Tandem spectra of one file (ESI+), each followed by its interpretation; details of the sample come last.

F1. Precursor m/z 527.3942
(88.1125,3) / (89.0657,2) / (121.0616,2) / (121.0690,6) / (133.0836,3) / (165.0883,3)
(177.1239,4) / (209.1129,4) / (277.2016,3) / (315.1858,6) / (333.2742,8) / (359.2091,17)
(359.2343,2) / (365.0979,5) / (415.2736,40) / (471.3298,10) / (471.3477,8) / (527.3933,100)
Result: Tentative composition C30H55O7+. This ion alone may not settle the call. Eluted at 2.3 min.

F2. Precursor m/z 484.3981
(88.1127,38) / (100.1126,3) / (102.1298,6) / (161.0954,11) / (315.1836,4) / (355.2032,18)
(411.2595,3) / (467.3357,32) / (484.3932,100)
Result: Fragments with one fitting formula: 100.1126 C6H14N+, 88.1127 C5H14N+. No formula scored well. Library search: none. Eluted at 1.7 min.

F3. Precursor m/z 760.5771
(89.0599,1) C4H9O2+ / (133.0850,2) C6H13O3+ / (177.1123,2) C8H17O4+ / (221.1381,1) C10H21O5+ / (459.2841,1) / (503.3089,1) C22H47O12+
(547.3337,12) C24H51O13+ / (631.3410,1) / (631.3660,1) / (743.5379,1) / (758.1418,1) / (760.5756,100) precursor
Result: Tentatively CCCCCCCCCCCCCCOCCOCCOCCOCCOCCOCCOCCOCCOCCOCCOCCOCCO or a related isomer (C38H78O13, [M+NH4]+). Confidence 0.53. Eluted at 2.1 min.
Ranked candidates for C38H78O13 [M+NH4]+: CCCCCCCCCCCCCCOCCOCCOCCOCCOCCOCCOCCOCCOCCOCCOCCOCCO 0.53 | not listed 0.47

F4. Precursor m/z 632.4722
(89.0608,4) / (121.0649,2) C8H9O+ / (133.0862,10) / (147.0806,2) / (165.0914,4) C10H13O2+ / (177.1131,8)
(209.1175,2) C12H17O3+ / (221.1519,8) / (265.1760,4) / (277.2164,2) C18H29O2+ / (289.2536,4) C20H33O+ / (333.2798,14) C22H37O2+
(377.3044,3) / (447.2593,12) C22H39O9+ / (503.3218,33) C26H47O9+ / (559.3839,11) C30H55O9+ (C4H11N lost) / (615.4464,58) C34H63O9+ (NH3 lost) / (632.4720,100) precursor
Result: Tentative composition C34H66NO9+. Likely class: Benzene and substituted derivatives. Confidence 0.69. Eluted at 2.1 min.
Ranked candidates for C34H62O9 [M+NH4]+: CC(C)(C)CC(C)(C)c1ccc(OCCOCCOCCOCCOCCOCCOCCOCCO)c(C(C)(C)C)c1 (in silico) 0.10 | CC(C)(C)c1ccc(OCCOCCOCCOCCOCCOCCOCCOCCO)c(C(C)(C)C)c1C(C)(C)C 0.07 | CC(C)(C)c1cc(C(C)(C)C)c(OCCOCCOCCOCCOCCOCCOCCOCCO)c(C(C)(C)C)c1 (in silico) 0.03 | not listed 0.80

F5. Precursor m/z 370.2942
(57.0733,5) / (59.0521,4) / (103.0763,7) C5H11O2+ from *CCOCCOC / (121.0646,13) C8H9O+ / (147.1008,2) / (165.0902,16) C10H13O2+
(205.1194,2) / (209.1214,2) / (223.1373,2) / (227.1313,3) / (233.1911,4) / (241.1433,75) C13H21O4+ from *c1ccc(OCCOCCOCCOC)cc1
(275.2061,2) / (277.2263,2) / (353.2702,5) C21H37O4+ (NH3 lost) / (370.2946,100) precursor
Result: [M+NH4]+ of C21H36O4, probably COCCOCCOCCOc1ccc(C(C)(C)CC(C)(C)C)cc1. Confidence 0.74. Eluted at 1.7 min.
Ranked candidates for C21H36O4 [M+NH4]+: COCCOCCOCCOc1ccc(C(C)(C)CC(C)(C)C)cc1 0.74 | not listed 0.26

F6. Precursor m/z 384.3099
(57.0715,5) / (73.0305,6) / (85.1031,5) / (89.0594,5) / (121.0645,14) C8H9O+ / (133.0853,10)
(149.0949,4) / (165.0911,28) C10H13O2+ / (209.1138,4) / (227.1277,100) C12H19O4+ / (255.1237,16) / (255.1597,12) C14H23O4+
(275.1984,8) / (283.1912,12) C16H27O4+ / (288.9316,3) / (311.2216,13) C18H31O4+ (C4H11N lost) / (367.2799,23) / (384.3086,81) precursor
Result: Likely formula C22H38O4 ([M+NH4]+, ion C22H42NO4+). Confidence 0.81. Eluted at 1.8 min.

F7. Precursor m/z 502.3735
(89.0601,2) / (121.0650,4) C8H9O+ / (133.0854,5) / (165.0905,5) C10H13O2+ / (177.1110,3) / (209.1173,3) C12H17O3+
(233.1899,2) C16H25O+ / (247.2066,3) C17H27O+ / (277.2183,3) / (291.2314,6) / (319.2287,2) / (359.2065,17) C18H31O7+
(373.2251,4) / (407.2811,2) C24H39O5+ (C3H13NO2 lost) / (415.2687,4) C22H39O7+ (C5H13N lost) / (429.2846,6) C23H41O7+ (C4H11N lost) / (485.3475,41) C27H49O7+ (NH3 lost) / (502.3727,100) precursor
Result: Likely formula C27H48O7 ([M+NH4]+, ion C27H52NO7+). Likely class: Benzene and substituted derivatives. Confidence 0.88. Eluted at 1.5 min.
Ranked candidates for C27H48O7 [M+NH4]+: CCCCCCC(C)(C)c1ccc(OCCOCCOCCOCCOCCOCCO)cc1 0.13 | CCCCCCCCCc1ccc(OCCOCCOCCOCCOCCOCCO)cc1 0.12 | not listed 0.75

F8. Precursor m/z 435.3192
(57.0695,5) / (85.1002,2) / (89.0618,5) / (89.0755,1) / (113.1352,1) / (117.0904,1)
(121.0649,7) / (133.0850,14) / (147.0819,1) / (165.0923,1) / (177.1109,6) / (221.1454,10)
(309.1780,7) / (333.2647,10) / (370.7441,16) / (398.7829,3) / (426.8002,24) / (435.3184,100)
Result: Fragments with one fitting formula: 85.1002 C6H13+, 57.0695 C4H9+. No formula scored well. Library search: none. Eluted at 1.8 min.

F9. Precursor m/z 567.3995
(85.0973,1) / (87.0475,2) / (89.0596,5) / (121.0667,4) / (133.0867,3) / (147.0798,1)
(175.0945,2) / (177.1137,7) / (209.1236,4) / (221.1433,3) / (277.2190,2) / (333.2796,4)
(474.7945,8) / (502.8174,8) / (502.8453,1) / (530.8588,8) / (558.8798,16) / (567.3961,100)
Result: Fragments with one fitting formula: 133.0867 C6H13O3+, 89.0596 C4H9O2+. No formula scored well. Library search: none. Eluted at 1.6 min.

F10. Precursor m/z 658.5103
(89.0620,2) / (100.1136,1) / (133.0854,5) C6H13O3+ / (177.1112,3) C8H17O4+ / (184.0745,2) / (221.1372,1)
(265.1656,1) / (327.1970,1) / (353.2244,1) / (371.2182,1) / (415.2557,1) C18H39O10+ / (459.2791,27) C20H43O11+
(475.3037,2) / (517.3454,1) / (599.2860,2) / (640.3629,1) / (641.4830,3) C33H69O11+ (NH3 lost) / (658.5066,100) precursor
Result: Tentative composition C33H72NO11+. Confidence 0.71. Eluted at 1.8 min.
Ranked candidates for C33H68O11 [M+NH4]+: CCCCCCCCCCCC(C)OCCOCCOCCOCCOCCOCCOCCOCCOCCOCCO 0.28 | C13-Alcohol-10-ethoxylate, CCCCCCCCCCCCCOCCOCCOCCOCCOCCOCCOCCOCCOCCOCCO 0.10 | not listed 0.62

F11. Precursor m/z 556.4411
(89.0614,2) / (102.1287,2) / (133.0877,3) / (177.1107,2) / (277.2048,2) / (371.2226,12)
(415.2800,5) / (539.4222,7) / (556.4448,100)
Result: The ion is C28H62NO9+. A better scan would help confirm this. Eluted at 1.7 min.

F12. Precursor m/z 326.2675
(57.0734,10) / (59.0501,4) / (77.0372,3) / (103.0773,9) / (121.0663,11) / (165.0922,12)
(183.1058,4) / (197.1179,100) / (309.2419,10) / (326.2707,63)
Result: Mass differences fit NH3 to 309.2419. Formula candidates: C19H36NO3+ (score 0.80, explains 46%). The first would be C19H35NO3 as [M+H]+. If C19H36NO3+: peaks explained: 309.2419 C19H33O3+, 197.1179 C11H17O3+. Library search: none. Eluted at 1.7 min.

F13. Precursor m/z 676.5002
(89.0613,5) / (121.0653,3) C8H9O+ / (133.0865,14) / (165.0915,4) C10H13O2+ / (177.1142,12) / (209.1183,3) C12H17O3+
(221.1503,11) / (233.1906,3) C16H25O+ / (265.1740,6) / (277.2169,7) C18H29O2+ / (289.2529,4) C20H33O+ / (333.2797,16) C22H37O2+
(377.3057,3) / (491.2852,16) C24H43O10+ / (547.3475,44) C28H51O10+ / (603.4103,37) C32H59O10+ (C4H11N lost) / (659.4719,62) C36H67O10+ (NH3 lost) / (676.4973,100) precursor
Result: Likely formula C36H66O10 ([M+NH4]+, ion C36H70NO10+). Likely class: Benzene and substituted derivatives. Confidence 0.89. Eluted at 2.1 min.

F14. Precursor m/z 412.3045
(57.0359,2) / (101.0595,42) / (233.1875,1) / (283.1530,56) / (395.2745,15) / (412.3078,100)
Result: Formula candidates: C23H42NO5+ (score 0.83, explains 66%). The first would be C23H38O5 as [M+NH4]+. If C23H42NO5+: fragments: 283.1530 C15H23O5+, 101.0595 C5H9O2+. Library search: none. Eluted at 1.9 min.

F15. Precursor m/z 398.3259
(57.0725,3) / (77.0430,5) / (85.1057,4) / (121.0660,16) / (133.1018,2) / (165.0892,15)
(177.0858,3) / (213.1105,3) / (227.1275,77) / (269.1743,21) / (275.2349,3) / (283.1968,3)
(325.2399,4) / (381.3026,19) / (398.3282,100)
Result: Formula candidates: C23H44NO4+ (score 0.87, explains 41%). If C23H44NO4+: fragments: 381.3026 C23H41O4+, 269.1743 C15H25O4+, 227.1275 C12H19O4+. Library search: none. Eluted at 2.0 min.

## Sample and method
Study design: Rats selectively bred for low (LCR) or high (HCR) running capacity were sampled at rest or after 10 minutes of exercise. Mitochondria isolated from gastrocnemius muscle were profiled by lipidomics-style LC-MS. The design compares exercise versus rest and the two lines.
Method: positive mode
Run type: pooled QC
Project: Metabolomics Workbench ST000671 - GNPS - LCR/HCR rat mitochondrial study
